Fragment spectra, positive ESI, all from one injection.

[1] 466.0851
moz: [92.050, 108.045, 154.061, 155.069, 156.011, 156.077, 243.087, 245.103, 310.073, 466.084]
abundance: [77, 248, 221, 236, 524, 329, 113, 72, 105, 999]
assignment: ["C6H6N+", "C6H6NO+", "C6H8N3O2+", "C6H9N3O2+•", "C6H6NO2S+", "C6H10N3O2+", null, null, null, "precursor"]
Result: [M+H]+ of C18H19N5O6S2; best candidate, uncertain: COc1cc(NS(=O)(=O)c2ccc(NS(=O)(=O)c3ccc(N)cc3)cc2)nc(OC)n1. Elutes at 4.8 min.
Ranked candidates for C18H19N5O6S2 [M+H]+: 0.65 COc1cc(NS(=O)(=O)c2ccc(NS(=O)(=O)c3ccc(N)cc3)cc2)nc(OC)n1; 0.08 COc1ncnc(NS(=O)(=O)c2ccc(NS(=O)(=O)c3ccc(N)cc3)cc2)c1OC; 0.27 other

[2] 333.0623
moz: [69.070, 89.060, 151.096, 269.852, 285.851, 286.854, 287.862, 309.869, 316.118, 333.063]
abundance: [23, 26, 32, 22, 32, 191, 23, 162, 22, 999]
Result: Likely inorganic or metal-containing ion. Elutes at 4.9 min.

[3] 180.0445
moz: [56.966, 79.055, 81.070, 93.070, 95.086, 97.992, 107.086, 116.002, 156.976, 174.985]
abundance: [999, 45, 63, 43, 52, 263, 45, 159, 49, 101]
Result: Likely calcium adduct ion: CaC6H10N3O+. Elutes at 4.9 min.

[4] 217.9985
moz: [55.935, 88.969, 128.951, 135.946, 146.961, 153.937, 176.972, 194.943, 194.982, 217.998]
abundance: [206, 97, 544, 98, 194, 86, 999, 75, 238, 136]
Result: Likely inorganic or metal-containing ion. Elutes at 4.9 min.

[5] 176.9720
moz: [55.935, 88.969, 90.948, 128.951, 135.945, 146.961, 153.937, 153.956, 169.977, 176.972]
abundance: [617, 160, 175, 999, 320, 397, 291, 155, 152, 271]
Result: Likely inorganic or metal-containing ion. Elutes at 4.9 min.

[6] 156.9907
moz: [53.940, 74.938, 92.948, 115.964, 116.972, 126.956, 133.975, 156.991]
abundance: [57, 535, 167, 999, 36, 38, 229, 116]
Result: Likely inorganic or metal-containing ion. Elutes at 4.9 min.

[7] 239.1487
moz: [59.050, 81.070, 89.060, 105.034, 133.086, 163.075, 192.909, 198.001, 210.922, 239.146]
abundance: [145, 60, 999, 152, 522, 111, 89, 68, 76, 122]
assignment: ["C3H7O+", "C6H9+", "C4H9O2+", "C7H5O+", "C6H13O3+", null, null, null, null, null]
Result: [M+H]+ of C10H22O6; probably pentaethylene glycol, OCCOCCOCCOCCOCCO or a near isomer. Class: Organooxygen compounds. Elutes at 4.9 min.
Ranked candidates for C10H22O6 [M+H]+: 0.46 pentaethylene glycol, OCCOCCOCCOCCOCCO; 0.54 other

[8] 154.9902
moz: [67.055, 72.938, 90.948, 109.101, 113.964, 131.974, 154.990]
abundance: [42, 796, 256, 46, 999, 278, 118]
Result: Likely inorganic or metal-containing ion. Elutes at 4.9 min.

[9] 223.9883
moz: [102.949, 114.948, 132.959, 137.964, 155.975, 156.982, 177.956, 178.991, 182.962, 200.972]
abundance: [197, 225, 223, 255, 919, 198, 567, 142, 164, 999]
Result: Likely inorganic or metal-containing ion. Elutes at 5.0 min.

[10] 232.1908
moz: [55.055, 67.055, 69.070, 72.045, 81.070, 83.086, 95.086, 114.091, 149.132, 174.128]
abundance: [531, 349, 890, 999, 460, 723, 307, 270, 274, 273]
assignment: ["C4H7+", "C5H7+", "C5H9+", "C3H6NO+", "C6H9+", "C6H11+", "C7H11+", "C6H12NO+", "C11H17+ loss of CH9NO3", null]
Result: Likely formula C12H25NO3 ([M+H]+, ion C12H26NO3+). Elutes at 5.0 min.

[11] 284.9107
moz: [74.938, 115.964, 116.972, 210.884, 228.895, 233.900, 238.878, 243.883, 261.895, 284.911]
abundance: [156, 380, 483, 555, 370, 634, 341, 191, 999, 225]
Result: Likely inorganic or metal-containing ion. Elutes at 5.0 min.

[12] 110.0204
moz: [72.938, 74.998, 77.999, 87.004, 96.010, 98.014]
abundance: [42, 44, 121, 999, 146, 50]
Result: Likely magnesium adduct ion: MgC2H4N3O+. This scan alone may not settle the call. Elutes at 5.0 min.

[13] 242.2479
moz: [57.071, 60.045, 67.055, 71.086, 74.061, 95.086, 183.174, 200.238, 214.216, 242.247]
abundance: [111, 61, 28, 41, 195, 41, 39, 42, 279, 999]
assignment: ["C4H9+", "C2H6NO+", "C5H7+", "C5H11+", "C3H8NO+", "C7H11+", "C12H23O+ loss of C3H9N", "C13H30N+ loss of C2H2O", "C13H28NO+ loss of C2H4", "precursor"]
Result: Likely formula C15H31NO ([M+H]+, ion C15H32NO+). Elutes at 5.0 min.

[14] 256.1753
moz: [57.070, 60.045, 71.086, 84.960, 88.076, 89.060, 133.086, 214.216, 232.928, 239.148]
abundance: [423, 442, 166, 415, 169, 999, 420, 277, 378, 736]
assignment: ["C4H9+", null, "C5H11+", null, null, "C4H9O2+", "C6H13O3+", null, null, null]
Result: Composition C10H26NO6+; not identified further. This scan alone may not settle the call. Elutes at 5.0 min.

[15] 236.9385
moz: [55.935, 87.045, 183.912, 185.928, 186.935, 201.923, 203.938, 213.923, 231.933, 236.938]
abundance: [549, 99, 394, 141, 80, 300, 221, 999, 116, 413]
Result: Likely inorganic or metal-containing ion. Elutes at 5.1 min.

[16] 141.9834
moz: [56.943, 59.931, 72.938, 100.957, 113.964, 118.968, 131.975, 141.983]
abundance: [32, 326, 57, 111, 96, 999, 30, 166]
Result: Likely inorganic or metal-containing ion. Elutes at 5.1 min.

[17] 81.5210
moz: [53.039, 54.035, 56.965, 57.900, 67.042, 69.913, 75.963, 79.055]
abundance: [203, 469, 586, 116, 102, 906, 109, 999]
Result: No formula scored well. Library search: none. Elutes at 5.1 min.

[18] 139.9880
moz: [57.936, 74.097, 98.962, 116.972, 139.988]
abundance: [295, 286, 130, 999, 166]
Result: Likely inorganic or metal-containing ion. This scan alone may not settle the call. Elutes at 5.1 min.

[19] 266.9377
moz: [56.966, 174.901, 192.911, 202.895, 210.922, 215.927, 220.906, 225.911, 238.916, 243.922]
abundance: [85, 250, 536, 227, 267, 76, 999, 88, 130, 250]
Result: Likely inorganic or metal-containing ion. Elutes at 5.1 min.

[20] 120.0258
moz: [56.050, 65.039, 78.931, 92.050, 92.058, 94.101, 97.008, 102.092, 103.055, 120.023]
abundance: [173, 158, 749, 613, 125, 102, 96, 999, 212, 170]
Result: No formula scored well. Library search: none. Elutes at 5.1 min.

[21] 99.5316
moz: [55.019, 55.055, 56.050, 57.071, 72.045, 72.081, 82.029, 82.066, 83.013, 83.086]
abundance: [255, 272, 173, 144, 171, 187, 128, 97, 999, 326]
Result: No formula scored well. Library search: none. Elutes at 5.2 min.

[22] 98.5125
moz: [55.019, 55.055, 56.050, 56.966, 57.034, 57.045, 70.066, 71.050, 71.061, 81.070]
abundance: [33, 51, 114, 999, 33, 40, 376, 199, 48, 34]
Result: No formula scored well. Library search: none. Elutes at 5.2 min.

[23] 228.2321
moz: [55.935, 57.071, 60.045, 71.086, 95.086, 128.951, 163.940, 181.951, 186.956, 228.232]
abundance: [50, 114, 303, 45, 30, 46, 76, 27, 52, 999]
assignment: [null, "C4H9+", "C2H6NO+", "C5H11+", "C7H11+", null, null, null, null, "precursor"]
Result: Likely formula C14H29NO ([M+H]+, ion C14H30NO+). Elutes at 5.2 min.
Ranked candidates for C14H29NO [M+H]+: 0.16 N-dodecylacetamide, CCCCCCCCCCCCNC(C)=O; 0.04 CC(=O)NCCCCCCCCCC(C)C (in silico); 0.80 other

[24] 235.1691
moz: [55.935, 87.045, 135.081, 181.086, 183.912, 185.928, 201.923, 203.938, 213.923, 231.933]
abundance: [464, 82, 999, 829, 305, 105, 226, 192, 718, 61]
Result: Composition C15H23O2+; not identified further. Some main peaks are unassigned, so the spectrum may be mixed. Elutes at 5.2 min.

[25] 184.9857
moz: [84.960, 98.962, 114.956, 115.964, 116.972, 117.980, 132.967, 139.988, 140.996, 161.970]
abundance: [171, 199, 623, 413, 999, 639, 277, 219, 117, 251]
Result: Likely inorganic or metal-containing ion. Elutes at 5.2 min.

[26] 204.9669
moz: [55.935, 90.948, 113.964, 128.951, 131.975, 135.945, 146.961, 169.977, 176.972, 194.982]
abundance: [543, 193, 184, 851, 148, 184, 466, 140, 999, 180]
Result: Likely inorganic or metal-containing ion. Elutes at 5.2 min.

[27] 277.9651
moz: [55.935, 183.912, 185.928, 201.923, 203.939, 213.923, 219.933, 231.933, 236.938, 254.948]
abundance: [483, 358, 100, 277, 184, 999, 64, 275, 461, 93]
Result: Likely inorganic or metal-containing ion. Elutes at 5.2 min.

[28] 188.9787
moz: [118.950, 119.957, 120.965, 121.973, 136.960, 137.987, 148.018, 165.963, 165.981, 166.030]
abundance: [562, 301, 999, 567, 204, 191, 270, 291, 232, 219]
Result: Likely inorganic or metal-containing ion. Elutes at 5.2 min.

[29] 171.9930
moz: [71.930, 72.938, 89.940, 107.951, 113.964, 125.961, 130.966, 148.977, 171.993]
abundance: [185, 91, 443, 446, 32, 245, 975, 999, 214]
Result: Likely inorganic or metal-containing ion. Elutes at 5.2 min.

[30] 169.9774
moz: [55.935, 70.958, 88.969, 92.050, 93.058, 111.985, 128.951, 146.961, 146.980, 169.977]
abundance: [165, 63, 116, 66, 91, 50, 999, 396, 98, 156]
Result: Likely inorganic or metal-containing ion. Elutes at 5.2 min.

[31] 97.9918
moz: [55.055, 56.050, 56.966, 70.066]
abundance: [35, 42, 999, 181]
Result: Likely inorganic or metal-containing ion. Elutes at 5.2 min.

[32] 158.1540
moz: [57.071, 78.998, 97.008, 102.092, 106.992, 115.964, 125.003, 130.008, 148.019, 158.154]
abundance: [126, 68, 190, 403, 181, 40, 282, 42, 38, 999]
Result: Likely formula C9H19NO ([M+H]+, ion C9H20NO+). Elutes at 5.2 min.

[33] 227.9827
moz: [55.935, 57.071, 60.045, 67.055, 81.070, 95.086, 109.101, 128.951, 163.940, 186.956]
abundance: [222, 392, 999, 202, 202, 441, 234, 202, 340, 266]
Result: Likely inorganic or metal-containing ion. This scan alone may not settle the call. Elutes at 5.2 min.

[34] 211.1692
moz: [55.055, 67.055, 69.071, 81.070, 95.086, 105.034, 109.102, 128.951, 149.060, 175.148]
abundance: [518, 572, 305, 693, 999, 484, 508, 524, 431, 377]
assignment: ["C4H7+", "C5H7+", "C5H9+", "C6H9+", "C7H11+", null, "C8H13+", null, null, "C13H19+ loss of 2 H2O"]
Result: Likely the lipid FA 13:1;O (C13H24O3, [M+H-H2O]+). Elutes at 5.3 min.

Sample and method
Mass spectrometer: Q Exactive
Method: polar C18, positive mode, Q Exactive
Run type: pooled QC
Project: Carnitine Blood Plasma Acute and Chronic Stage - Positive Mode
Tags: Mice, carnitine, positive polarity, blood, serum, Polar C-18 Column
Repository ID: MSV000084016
